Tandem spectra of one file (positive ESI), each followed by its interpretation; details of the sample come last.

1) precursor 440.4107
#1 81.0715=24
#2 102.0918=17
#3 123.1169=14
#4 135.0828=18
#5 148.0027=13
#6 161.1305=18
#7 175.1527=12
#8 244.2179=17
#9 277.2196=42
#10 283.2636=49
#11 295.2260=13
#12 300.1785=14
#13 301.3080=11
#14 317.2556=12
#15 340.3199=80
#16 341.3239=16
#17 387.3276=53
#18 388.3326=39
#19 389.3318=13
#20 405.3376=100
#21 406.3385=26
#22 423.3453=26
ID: Low-mass fragments fit 123.1169 C9H15+, 102.0918 C5H12NO+. Formula: undetermined. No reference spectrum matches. Eluted at 8.7 min.

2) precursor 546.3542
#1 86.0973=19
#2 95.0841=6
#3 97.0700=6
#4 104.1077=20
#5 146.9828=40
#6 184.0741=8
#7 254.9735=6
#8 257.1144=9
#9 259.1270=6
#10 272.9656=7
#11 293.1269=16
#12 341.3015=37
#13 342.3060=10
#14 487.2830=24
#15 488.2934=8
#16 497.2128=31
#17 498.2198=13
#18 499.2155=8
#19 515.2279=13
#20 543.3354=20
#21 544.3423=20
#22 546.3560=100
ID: Tentatively the lipid LPC 18:0 or its isomer PC O-18:0 (C26H54NO7P, [M+Na]+). Eluted at 8.5 min.

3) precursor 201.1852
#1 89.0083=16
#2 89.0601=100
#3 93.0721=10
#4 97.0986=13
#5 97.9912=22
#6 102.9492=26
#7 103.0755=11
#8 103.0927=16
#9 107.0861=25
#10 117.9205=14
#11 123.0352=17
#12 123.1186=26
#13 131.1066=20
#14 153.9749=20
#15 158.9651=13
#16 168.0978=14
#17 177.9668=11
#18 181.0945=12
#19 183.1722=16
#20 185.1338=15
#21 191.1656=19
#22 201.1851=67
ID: Ion C12H25O2+, likely [M+H]+ of C12H24O2; structure open. Eluted at 8.3 min.

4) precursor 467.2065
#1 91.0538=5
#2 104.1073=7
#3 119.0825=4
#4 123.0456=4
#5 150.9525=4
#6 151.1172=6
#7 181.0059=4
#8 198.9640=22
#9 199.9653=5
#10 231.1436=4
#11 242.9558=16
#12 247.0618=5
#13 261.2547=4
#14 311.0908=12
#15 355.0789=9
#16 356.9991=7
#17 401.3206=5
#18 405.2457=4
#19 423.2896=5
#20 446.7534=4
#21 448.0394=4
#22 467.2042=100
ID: Low-mass fragments fit 104.1073 C5H14NO+, 91.0538 C7H7+. Formula: undetermined. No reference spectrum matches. Eluted at 8.5 min.

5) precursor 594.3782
#1 85.1048=4
#2 97.1005=4 "C7H13+"
#3 104.1082=7
#4 105.1102=5
#5 124.9978=6
#6 169.0871=5
#7 179.1150=5
#8 184.0733=100 "C5H15NO4P+"
#9 184.8853=4
#10 185.0871=5
#11 205.1905=5
#12 229.1440=5 "C12H21O4+"
#13 268.0042=4
#14 290.0094=6
#15 398.2104=5
#16 460.2557=4
#17 477.2052=4
#18 499.1392=4
#19 510.2581=4
#20 553.4581=4
#21 591.3793=10
#22 594.3808=50
ID: Tentatively the lipid PC 21:1;O (C29H56NO9P, [M+H]+). Eluted at 8.4 min.

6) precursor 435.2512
#1 83.0857=7 "C6H11+"
#2 95.0905=7
#3 98.9843=9 "H4O4P+"
#4 109.0996=6
#5 121.1019=7 "C9H13+"
#6 123.1165=9 "C9H15+"
#7 147.1178=8 "C11H15+"
#8 151.1513=7
#9 155.0103=64 "C3H8O5P+"
#10 165.1603=6
#11 173.0217=34 "C3H10O6P+"
#12 184.0709=7
#13 245.2267=30 "C18H29+ (loss of C3H11O7P)"
#14 246.2291=8
#15 263.2377=74 "C18H31O+ (loss of C3H9O6P)"
#16 264.2369=12
#17 337.2752=100 "C21H37O3+ (loss of H3PO4)"
#18 338.2785=29
#19 339.2851=6
#20 417.2336=17
#21 418.2385=7
#22 433.2943=6
ID: Tentatively the lipid LPA 18:2 (C21H39O7P, [M+H]+). Eluted at 8.3 min.

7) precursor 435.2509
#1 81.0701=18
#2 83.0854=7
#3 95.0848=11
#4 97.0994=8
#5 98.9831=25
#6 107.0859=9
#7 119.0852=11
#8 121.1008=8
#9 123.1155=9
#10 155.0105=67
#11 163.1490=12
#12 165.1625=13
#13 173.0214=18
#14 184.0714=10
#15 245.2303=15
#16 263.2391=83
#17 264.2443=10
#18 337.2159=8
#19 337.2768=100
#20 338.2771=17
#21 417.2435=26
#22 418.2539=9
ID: The ion is C21H40O7P+. This scan alone may not settle the call. Eluted at 8.2 min.

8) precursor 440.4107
#1 79.0535=2 "C6H7+"
#2 99.0424=2
#3 102.0923=3 "C5H12NO+"
#4 110.1057=2
#5 128.1057=3
#6 149.1328=2 "C11H17+"
#7 152.0066=2
#8 167.0108=2
#9 184.0747=5
#10 283.2667=6
#11 284.2650=5
#12 300.2902=3 "C18H38NO2+ (loss of C9H16O)"
#13 303.1803=2
#14 309.6678=2
#15 313.1929=2
#16 316.1859=2
#17 340.3224=27 "C21H42NO2+ (loss of C6H12O)"
#18 341.3237=7
#19 348.7113=2
#20 380.2621=2
#21 396.9139=2
#22 440.4116=100 "precursor"
ID: Best ion formula, uncertain: C27H54NO3+. Eluted at 8.6 min.

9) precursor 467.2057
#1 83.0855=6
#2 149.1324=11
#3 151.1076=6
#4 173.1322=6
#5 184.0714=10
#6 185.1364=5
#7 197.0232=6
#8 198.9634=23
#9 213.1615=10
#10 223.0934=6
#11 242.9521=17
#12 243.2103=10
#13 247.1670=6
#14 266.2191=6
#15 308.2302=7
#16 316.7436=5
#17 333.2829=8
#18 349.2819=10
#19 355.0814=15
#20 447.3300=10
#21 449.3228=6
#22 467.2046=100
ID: Low-mass fragments fit 173.1322 C13H17+, 151.1076 C5H15N2O3+, 149.1324 C11H17+, 83.0855 C6H11+. Formula: undetermined. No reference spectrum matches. Eluted at 8.5 min.

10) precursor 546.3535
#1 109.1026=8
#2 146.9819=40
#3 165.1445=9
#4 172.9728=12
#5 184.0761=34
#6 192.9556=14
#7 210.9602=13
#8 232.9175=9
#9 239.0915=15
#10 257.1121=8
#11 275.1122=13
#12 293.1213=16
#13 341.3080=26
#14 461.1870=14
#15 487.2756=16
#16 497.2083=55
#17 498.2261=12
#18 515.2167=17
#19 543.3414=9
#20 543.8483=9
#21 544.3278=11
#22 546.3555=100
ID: Best ion formula, uncertain: C26H54NNaO7P+. Eluted at 8.6 min.

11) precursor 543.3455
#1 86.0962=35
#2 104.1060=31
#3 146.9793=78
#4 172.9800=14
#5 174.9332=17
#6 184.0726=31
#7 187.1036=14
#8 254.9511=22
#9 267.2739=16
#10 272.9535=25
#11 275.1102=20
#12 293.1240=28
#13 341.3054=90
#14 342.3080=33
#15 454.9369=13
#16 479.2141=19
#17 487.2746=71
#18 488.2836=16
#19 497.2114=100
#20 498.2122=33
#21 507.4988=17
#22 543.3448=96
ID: Low-mass fragments fit 86.0962 C5H12N+. Formula: undetermined. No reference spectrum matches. Eluted at 8.5 min.

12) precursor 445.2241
#1 104.0550=5
#2 184.0727=10
#3 193.0877=6
#4 202.9256=7
#5 202.9611=40
#6 203.9705=5
#7 220.9281=4
#8 220.9733=100 "C4H6NaO7S+"
#9 221.9751=4
#10 222.9780=7
#11 235.1336=7 "C14H19O3+"
#12 237.1444=5
#13 285.2139=4
#14 315.0929=10
#15 333.0980=34 "C12H22NaO7S+ (loss of C8H16)"
#16 334.1037=10
#17 335.1048=10
#18 355.7390=5
#19 383.0702=5
#20 427.1561=6
#21 443.3896=4
#22 445.2229=31 "precursor"
ID: [M+Na]+ of C20H38O7S; best candidate, uncertain: Docusate, CCCCC(CC)COC(=O)CC(C(=O)OCC(CC)CCCC)S(=O)(=O)O. Likely class: Fatty Acyls. Eluted at 8.5 min.
Chance of each structure for C20H38O7S [M+Na]+: 0.56 Docusate, CCCCC(CC)COC(=O)CC(C(=O)OCC(CC)CCCC)S(=O)(=O)O; 0.44 other

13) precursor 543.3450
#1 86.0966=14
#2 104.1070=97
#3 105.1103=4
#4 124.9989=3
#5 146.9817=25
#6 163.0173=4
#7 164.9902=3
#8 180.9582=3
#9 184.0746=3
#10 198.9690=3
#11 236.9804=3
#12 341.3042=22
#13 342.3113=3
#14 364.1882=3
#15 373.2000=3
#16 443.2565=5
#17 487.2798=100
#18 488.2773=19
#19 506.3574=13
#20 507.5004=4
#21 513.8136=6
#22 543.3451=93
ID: Low-mass fragments fit 104.1070 C5H14NO+, 86.0966 C5H12N+. Formula: undetermined. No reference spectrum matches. Eluted at 8.7 min.

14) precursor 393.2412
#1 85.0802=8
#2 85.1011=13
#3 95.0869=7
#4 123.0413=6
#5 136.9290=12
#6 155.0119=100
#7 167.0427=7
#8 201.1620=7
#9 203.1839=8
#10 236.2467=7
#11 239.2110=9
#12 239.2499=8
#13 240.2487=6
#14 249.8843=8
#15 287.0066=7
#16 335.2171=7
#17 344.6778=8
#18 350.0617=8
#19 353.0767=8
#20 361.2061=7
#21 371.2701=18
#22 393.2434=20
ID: Best ion formula, uncertain: C19H38O6P+. This scan alone may not settle the call. Eluted at 8.6 min.

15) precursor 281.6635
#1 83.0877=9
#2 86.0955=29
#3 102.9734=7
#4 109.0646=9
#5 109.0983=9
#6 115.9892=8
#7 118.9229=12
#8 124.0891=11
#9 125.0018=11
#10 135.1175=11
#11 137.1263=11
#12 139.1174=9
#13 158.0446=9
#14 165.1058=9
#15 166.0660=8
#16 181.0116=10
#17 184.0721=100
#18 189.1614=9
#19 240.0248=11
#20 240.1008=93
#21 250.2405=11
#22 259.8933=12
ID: Formula: undetermined. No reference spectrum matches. Eluted at 8.5 min.

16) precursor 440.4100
#1 81.0686=3
#2 85.1016=3 "C6H13+"
#3 102.0946=4
#4 123.1133=3
#5 124.9991=3
#6 133.1038=3
#7 171.1133=3
#8 217.1186=3
#9 257.1974=3
#10 280.0952=3
#11 282.1947=3
#12 283.2630=36 "C18H35O2+ (loss of C9H19NO)"
#13 284.2660=8
#14 300.2930=6
#15 339.1700=3
#16 340.3205=55 "C21H42NO2+ (loss of C6H12O)"
#17 341.3252=15
#18 361.2144=3
#19 401.6969=3
#20 406.3352=4
#21 412.1823=3
#22 440.4130=100 "precursor"
ID: Best ion formula, uncertain: C27H54NO3+. This scan alone may not settle the call. Eluted at 8.7 min.

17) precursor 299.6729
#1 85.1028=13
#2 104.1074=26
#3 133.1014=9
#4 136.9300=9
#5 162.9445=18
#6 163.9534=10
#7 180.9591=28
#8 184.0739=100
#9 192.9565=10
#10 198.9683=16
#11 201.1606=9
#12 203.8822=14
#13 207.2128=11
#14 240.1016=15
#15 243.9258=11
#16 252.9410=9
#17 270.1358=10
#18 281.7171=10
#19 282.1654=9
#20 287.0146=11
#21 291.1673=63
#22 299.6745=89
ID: Formula: undetermined. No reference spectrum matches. Eluted at 8.7 min.

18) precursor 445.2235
#1 87.9666=9
#2 107.0485=8 "C7H7O+"
#3 153.1236=8
#4 184.0753=8
#5 195.1382=7 "C12H19O2+"
#6 202.9619=100 "C4H4NaO6S+"
#7 220.9721=96 "C4H6NaO7S+"
#8 222.9686=14
#9 226.1276=7
#10 261.1175=7
#11 278.0891=7
#12 283.2000=12
#13 293.2513=9
#14 302.1323=7
#15 306.1714=7
#16 319.2307=7 "C17H35O3S+ (loss of C3H3NaO4)"
#17 333.1064=61
#18 334.0924=19
#19 345.7192=11
#20 367.7403=8
#21 387.1925=7
#22 414.2796=8
ID: [M+Na]+ of C20H38O7S; best candidate, uncertain: Docusate, CCCCC(CC)COC(=O)CC(C(=O)OCC(CC)CCCC)S(=O)(=O)O. Likely class: Fatty Acyls. Eluted at 8.4 min.
Chance of each structure for C20H38O7S [M+Na]+: 0.56 Docusate, CCCCC(CC)COC(=O)CC(C(=O)OCC(CC)CCCC)S(=O)(=O)O; 0.44 other

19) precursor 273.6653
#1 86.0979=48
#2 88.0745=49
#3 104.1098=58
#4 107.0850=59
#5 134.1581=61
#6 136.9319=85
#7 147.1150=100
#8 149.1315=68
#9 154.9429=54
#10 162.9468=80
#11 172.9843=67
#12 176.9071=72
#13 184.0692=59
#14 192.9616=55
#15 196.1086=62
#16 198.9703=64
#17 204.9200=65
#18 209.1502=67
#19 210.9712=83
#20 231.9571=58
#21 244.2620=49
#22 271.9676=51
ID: Likely inorganic or metal-containing ion. This scan alone may not settle the call. Eluted at 8.3 min.

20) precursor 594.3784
#1 83.0213=3
#2 104.0986=4
#3 169.1142=3
#4 183.0694=3
#5 184.0733=100 "C5H15NO4P+"
#6 185.0777=10
#7 186.0716=3
#8 190.0077=4
#9 208.8567=4
#10 326.8171=3
#11 339.1303=4
#12 371.1628=3
#13 383.2005=4
#14 495.0817=3
#15 496.2774=3
#16 497.1583=4
#17 545.7260=4
#18 559.3328=4
#19 571.2460=4
#20 573.3926=4
#21 575.1332=3
#22 594.3798=59 "precursor"
ID: Tentatively the lipid PC 21:1;O (C29H56NO9P, [M+H]+). Eluted at 8.3 min.

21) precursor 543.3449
#1 86.0971=10
#2 104.1069=95
#3 105.1106=7
#4 146.9825=21 "C2H5NaO4P+"
#5 162.9469=7
#6 180.9563=6
#7 184.0723=4
#8 198.9669=5
#9 212.0542=2
#10 278.9357=2
#11 334.9555=3
#12 341.2348=2
#13 341.3058=24 "C21H41O3+"
#14 342.3076=4
#15 443.2600=3
#16 448.2897=3
#17 487.2808=100 "C23H45NaO7P+ (loss of C4H8)"
#18 488.2828=12
#19 506.3627=9
#20 507.3603=4
#21 513.8064=3
#22 543.3438=88 "precursor"
ID: Best ion formula, uncertain: C27H53NaO7P+. This ion alone may not settle the call. Eluted at 8.7 min.

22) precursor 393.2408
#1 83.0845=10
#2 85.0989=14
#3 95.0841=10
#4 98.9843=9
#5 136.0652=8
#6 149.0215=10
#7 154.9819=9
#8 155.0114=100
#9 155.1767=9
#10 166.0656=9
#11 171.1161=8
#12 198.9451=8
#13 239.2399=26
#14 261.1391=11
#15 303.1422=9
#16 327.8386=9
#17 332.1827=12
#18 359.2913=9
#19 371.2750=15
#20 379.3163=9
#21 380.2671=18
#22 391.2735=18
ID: Best ion formula, uncertain: C19H38O6P+. Eluted at 8.6 min.

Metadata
Organism or sample type: Homo sapiens
Mass spectrometer: maXis 4G
Preparation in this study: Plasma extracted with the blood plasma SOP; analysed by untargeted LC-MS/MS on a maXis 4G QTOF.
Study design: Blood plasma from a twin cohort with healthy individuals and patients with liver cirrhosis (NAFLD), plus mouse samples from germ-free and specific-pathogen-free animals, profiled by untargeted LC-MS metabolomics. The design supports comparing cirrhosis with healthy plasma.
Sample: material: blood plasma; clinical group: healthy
Dataset: Nobel twin study blood plasma
Accession: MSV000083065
